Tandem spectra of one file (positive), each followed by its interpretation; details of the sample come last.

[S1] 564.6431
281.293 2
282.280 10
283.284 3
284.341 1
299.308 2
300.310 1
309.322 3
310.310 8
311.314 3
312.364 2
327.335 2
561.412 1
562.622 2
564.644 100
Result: Ion formula probably C39H82N+. A better scan would help confirm this. Retention time: 698 s.

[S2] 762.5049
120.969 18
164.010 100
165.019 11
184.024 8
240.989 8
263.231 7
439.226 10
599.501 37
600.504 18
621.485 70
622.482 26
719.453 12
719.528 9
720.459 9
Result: Likely formula C41H74NO8P ([M+Na]+, ion C41H74NNaO8P+). Class: Glycerophospholipids. Retention time: 699 s.

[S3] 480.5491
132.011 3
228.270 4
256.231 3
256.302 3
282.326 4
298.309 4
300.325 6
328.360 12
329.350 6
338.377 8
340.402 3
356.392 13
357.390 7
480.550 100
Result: Ion formula probably C33H70N+. A better scan would help confirm this. Retention time: 702 s.

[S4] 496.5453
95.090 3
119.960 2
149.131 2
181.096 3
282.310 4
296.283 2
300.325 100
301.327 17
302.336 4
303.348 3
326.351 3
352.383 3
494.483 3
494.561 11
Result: The ion is C33H70NO+. A better scan would help confirm this. Retention time: 703 s.

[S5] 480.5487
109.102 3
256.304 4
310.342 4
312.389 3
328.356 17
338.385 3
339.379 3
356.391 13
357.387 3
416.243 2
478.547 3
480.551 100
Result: Ion formula probably C33H70N+. A better scan would help confirm this. Retention time: 703 s.

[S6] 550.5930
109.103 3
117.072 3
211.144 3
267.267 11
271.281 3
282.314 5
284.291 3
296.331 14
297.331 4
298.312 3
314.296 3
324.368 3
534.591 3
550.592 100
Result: Ion formula probably C37H76NO+. A better scan would help confirm this. Retention time: 708 s.

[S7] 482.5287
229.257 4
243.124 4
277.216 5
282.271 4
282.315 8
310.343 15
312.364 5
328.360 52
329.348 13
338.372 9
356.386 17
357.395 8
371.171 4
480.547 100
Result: The ion is C32H68NO+. A better scan would help confirm this. Some main peaks are unassigned, so the spectrum may be mixed. Retention time: 709 s.

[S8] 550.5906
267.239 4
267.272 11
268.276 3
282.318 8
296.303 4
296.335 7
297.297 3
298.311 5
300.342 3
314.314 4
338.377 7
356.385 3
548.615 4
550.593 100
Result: Ion formula probably C37H76NO+. A better scan would help confirm this. Retention time: 709 s.

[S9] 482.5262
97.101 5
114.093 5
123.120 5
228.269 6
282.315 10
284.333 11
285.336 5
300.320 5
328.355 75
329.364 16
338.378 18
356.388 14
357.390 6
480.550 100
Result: Ion formula probably C32H68NO+. Retention time: 711 s.

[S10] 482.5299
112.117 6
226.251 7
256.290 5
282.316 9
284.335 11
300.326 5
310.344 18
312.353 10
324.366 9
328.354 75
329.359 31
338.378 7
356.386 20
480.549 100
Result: The ion is C32H68NO+. A better scan would help confirm this. Retention time: 712 s.

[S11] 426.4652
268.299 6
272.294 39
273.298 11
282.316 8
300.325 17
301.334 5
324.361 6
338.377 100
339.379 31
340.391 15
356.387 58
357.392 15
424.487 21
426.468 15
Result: Ion formula probably C28H60NO+. Retention time: 713 s.

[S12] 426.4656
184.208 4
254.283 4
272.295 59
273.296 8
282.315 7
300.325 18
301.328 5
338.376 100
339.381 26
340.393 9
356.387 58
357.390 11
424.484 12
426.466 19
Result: The ion is C28H60NO+. A better scan would help confirm this. Retention time: 715 s.

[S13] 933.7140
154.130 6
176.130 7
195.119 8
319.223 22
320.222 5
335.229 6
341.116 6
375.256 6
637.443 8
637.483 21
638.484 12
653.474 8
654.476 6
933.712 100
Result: Ion formula probably C57H98NaO8+. Retention time: 715 s.

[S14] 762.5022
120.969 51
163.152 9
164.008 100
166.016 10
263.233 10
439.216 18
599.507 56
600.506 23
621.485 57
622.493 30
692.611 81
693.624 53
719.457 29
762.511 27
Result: A weak lead: PE 36:4, C41H74NO8P, [M+Na]+. A better scan would help confirm this. Retention time: 716 s.

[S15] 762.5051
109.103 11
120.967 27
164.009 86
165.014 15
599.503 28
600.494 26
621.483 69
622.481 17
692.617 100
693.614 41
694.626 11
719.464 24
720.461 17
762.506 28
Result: Ion formula probably C41H74NNaO8P+. Class: Glycerophospholipids. Retention time: 717 s.

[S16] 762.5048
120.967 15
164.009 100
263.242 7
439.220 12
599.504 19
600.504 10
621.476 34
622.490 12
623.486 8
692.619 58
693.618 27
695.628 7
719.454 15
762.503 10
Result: Likely formula C41H74NO8P ([M+Na]+, ion C41H74NNaO8P+). Class: Glycerophospholipids. Retention time: 719 s.

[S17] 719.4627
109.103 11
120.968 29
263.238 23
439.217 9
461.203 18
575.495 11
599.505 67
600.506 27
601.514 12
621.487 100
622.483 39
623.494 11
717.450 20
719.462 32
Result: A weak lead: PA 36:4, C39H69O8P, [M+Na]+. Retention time: 727 s.

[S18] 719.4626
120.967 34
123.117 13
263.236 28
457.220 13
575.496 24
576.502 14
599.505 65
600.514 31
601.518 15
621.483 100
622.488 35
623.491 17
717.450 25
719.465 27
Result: A weak lead: PA 36:4, C39H69O8P, [M+Na]+. Retention time: 729 s.

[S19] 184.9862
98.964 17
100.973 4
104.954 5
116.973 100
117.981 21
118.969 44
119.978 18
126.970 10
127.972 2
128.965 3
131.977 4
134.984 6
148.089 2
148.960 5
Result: Reads as inorganic or metal-containing ion. Retention time: 744 s.

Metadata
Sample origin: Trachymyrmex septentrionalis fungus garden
Instrument: maXis
Sample metadata: material: fungus garden; method: C18 reversed phase, ESI positive, maXis Q-TOF; extract: dichloromethane:methanol 2:1
Title: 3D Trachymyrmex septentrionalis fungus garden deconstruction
